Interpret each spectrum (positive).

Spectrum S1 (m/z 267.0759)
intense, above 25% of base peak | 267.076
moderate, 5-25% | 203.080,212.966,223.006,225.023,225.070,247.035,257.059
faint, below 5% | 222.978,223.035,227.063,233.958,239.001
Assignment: Ion formula probably C10H16N2NaO3S+. This scan alone may not settle the call. RT = 0.5 min

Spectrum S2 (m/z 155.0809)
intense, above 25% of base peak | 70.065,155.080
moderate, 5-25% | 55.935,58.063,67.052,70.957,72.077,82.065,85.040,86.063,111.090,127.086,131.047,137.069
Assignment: C7H11N2O2+; most likely C7H10N2O2 as [M+H]+. No structure assigned. Class: Carboxylic acids and derivatives. RT = 0.5 min.
Possible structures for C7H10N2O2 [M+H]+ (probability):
Cyclo-prolylglycine, O=C1NCC(=O)N2CCCC12, p=0.43
3-propylidenepiperazine-2,5-dione, CCC=C1NC(=O)CNC1=O, p=0.06
3-prop-2-enylpiperazine-2,5-dione, C=CCC1NC(=O)CNC1=O, p=0.05
none of these, p=0.46
Peak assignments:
70.065 C4H8N+ (C3H3NO2 lost)
82.065 C5H8N+ (C2H3NO2 lost)
85.040 C3H5N2O+ (C4H6O lost)
111.090 C6H11N2+ (CO2 lost)
127.086 C6H11N2O+ (CO lost)
137.069 C7H9N2O+ (H2O lost)
155.080 C7H11N2O2+ precursor

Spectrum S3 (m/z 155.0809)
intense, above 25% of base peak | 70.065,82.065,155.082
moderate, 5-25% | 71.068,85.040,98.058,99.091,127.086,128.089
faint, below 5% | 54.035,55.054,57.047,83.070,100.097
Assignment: Likely Cyclo-prolylglycine, O=C1NCC(=O)N2CCCC12 or a close isomer (C7H10N2O2, [M+H]+). Class: Carboxylic acids and derivatives. RT = 0.5 min.
Possible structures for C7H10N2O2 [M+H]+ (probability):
Cyclo-prolylglycine, O=C1NCC(=O)N2CCCC12, p=0.89
none of these, p=0.11
Peak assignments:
70.065 C4H8N+ (C3H3NO2 lost)
82.065 C5H8N+ (C2H3NO2 lost)
85.040 C3H5N2O+ (C4H6O lost)
98.058 C5H8NO+ (C2H3NO lost)
99.091 C5H11N2+ (C2O2 lost)
127.086 C6H11N2O+ (CO lost)
155.082 C7H11N2O2+ precursor

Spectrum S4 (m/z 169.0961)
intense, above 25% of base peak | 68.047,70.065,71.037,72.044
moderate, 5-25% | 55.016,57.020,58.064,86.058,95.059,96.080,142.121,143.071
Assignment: Tentatively Cyclo(-Ala-Pro), CC1N=C(O)C2CCCN2C1=O (C8H12N2O2, [M+H]+). RT = 0.6 min.
Possible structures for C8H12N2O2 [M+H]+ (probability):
Cyclo(-Ala-Pro), CC1N=C(O)C2CCCN2C1=O, p=0.67
none of these, p=0.33
Peak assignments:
58.064 C3H8N+
70.065 C4H8N+ (C4H5NO2 lost)
72.044 C3H6NO+ (C5H7NO lost)
86.058 C4H8NO+ (C4H5NO lost)
95.059 C5H7N2+ (C3H6O2 lost)
96.080 C6H10N+ (C2H3NO2 lost)

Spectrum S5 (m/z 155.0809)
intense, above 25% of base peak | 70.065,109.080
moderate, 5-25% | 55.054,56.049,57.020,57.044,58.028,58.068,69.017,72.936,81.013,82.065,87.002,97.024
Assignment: C7H11N2O2+; most likely C7H10N2O2 as [M+H]+. No structure assigned. RT = 0.5 min.
Peak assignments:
55.054 C4H7+
56.049 C3H6N+ (C4H5NO2 lost)
57.044 C2H5N2+ (C5H6O2 lost)
58.028 C2H4NO+ (C5H7NO lost)
70.065 C4H8N+ (C3H3NO2 lost)
82.065 C5H8N+ (C2H3NO2 lost)

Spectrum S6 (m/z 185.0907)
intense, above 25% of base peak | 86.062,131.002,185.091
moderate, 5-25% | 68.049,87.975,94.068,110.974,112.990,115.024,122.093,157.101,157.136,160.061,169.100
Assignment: Ion formula C8H13N2O3+; adduct and structure open. This scan alone may not settle the call. RT = 0.5 min

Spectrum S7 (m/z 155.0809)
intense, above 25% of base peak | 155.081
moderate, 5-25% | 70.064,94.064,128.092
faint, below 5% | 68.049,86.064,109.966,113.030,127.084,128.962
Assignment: [M+H]+ of C7H10N2O2; a weak lead is Cyclo-prolylglycine, O=C1NCC(=O)N2CCCC12 or something close to it. RT = 0.5 min.
Possible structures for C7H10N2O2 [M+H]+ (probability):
Cyclo-prolylglycine, O=C1NCC(=O)N2CCCC12, p=0.52
3-methyl-3,8-diazabicyclo[3.2.1]octane-2,4-dione, CN1C(=O)C2CCC(N2)C1=O, p=0.03
3-propan-2-ylidenepiperazine-2,5-dione, CC(C)=C1NC(=O)CNC1=O, p=0.03
none of these, p=0.42
Peak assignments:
68.049 C4H6N+ (C3H5NO2 lost)
70.064 C4H8N+ (C3H3NO2 lost)
94.064 C6H8N+ (CH3NO2 lost)
155.081 C7H11N2O2+ precursor

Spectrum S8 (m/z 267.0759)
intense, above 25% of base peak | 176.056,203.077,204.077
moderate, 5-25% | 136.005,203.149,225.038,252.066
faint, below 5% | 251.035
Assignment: Ion formula probably C10H16N2NaO3S+. RT = 0.5 min.
Possible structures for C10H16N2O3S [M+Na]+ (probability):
Cyclo(L-Pro-OMet), C[S+]([O-])CCC1NC(=O)C2CCCN2C1=O, p=0.41
none of these, p=0.59
Peak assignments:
136.005 C3H6NO3S+
203.077 C9H12N2NaO2+ (CH4OS lost)

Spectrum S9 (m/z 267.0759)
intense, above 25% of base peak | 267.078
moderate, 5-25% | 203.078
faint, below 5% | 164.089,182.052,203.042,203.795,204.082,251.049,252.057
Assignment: Ion formula probably C10H16N2NaO3S+. This scan alone may not settle the call. RT = 0.5 min.
Possible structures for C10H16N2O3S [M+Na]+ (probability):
Cyclo(L-Pro-OMet), C[S+]([O-])CCC1NC(=O)C2CCCN2C1=O, p=0.26
none of these, p=0.74
Peak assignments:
203.078 C9H12N2NaO2+ (CH4OS lost)
267.078 C10H16N2NaO3S+ precursor

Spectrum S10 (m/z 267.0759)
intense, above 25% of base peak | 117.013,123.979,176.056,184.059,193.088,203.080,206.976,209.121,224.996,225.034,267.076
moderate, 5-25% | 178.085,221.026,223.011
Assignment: Ion formula probably C10H16N2NaO3S+. This scan alone may not settle the call. RT = 0.6 min.
Possible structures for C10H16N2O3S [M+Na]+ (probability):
Cyclo(L-Pro-OMet), C[S+]([O-])CCC1NC(=O)C2CCCN2C1=O, p=0.26
none of these, p=0.74
Peak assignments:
117.013 C3H5N2OS+
221.026 C9H10NaO3S+ (CH6N2 lost)
267.076 C10H16N2NaO3S+ precursor

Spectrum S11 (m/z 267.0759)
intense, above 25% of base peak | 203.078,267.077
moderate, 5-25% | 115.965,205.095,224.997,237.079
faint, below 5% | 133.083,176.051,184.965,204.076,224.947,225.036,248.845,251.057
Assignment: Ion formula probably C10H16N2NaO3S+. This scan alone may not settle the call. RT = 0.6 min.
Possible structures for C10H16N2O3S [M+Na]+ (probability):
Cyclo(L-Pro-OMet), C[S+]([O-])CCC1NC(=O)C2CCCN2C1=O, p=0.26
none of these, p=0.74
Peak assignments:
203.078 C9H12N2NaO2+ (CH4OS lost)
205.095 C9H14N2NaO2+ (CH2OS lost)
267.077 C10H16N2NaO3S+ precursor

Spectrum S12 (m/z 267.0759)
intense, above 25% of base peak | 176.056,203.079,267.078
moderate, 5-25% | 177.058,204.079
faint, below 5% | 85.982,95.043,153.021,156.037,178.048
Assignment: Ion formula probably C10H16N2NaO3S+. This scan alone may not settle the call. RT = 0.5 min.
Possible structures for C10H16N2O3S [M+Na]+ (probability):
Cyclo(L-Pro-OMet), C[S+]([O-])CCC1NC(=O)C2CCCN2C1=O, p=0.26
none of these, p=0.74
Peak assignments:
203.079 C9H12N2NaO2+ (CH4OS lost)
267.078 C10H16N2NaO3S+ precursor

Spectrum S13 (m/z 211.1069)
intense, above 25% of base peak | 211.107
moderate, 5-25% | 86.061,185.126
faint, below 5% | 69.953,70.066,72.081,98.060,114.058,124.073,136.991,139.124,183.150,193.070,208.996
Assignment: Ion formula probably C10H15N2O3+. This scan alone may not settle the call. RT = 0.5 min

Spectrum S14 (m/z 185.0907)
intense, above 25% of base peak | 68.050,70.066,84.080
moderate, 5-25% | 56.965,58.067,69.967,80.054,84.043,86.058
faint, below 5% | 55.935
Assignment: C8H13N2O3+; most likely C8H12N2O3 as [M+H]+. No structure assigned. This scan alone may not settle the call. RT = 0.5 min.
Possible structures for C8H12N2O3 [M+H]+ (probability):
S,R,R-cyclo(Ala, OHPro), CC1N=C(O)C2CC(O)CN2C1=O, p=0.36
none of these, p=0.64
Peak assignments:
58.067 C3H8N+
68.050 C4H6N+
70.066 C4H8N+
84.043 C4H6NO+
84.080 C5H10N+

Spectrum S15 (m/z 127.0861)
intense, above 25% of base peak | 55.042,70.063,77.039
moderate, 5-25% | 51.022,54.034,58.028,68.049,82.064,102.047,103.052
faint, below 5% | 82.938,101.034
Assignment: C6H11N2O+; most likely C6H10N2O as [M+H]+. No structure assigned. RT = 0.5 min.
Peak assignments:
51.022 C4H3+ (C2H8N2O lost)
54.034 C3H4N+ (C3H7NO lost)
58.028 C2H4NO+ (C4H7N lost)
68.049 C4H6N+ (C2H5NO lost)
70.063 C4H8N+ (C2H3NO lost)
82.064 C5H8N+ (CH3NO lost)

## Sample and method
Species: Antarctic bacteria
Mass spectrometer: Agilent QTOF
Preparation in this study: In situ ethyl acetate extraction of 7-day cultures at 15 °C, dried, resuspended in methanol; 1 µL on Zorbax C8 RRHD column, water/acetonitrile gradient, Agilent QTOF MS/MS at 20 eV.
Medium: CGA
Treatment: untreated control
Study: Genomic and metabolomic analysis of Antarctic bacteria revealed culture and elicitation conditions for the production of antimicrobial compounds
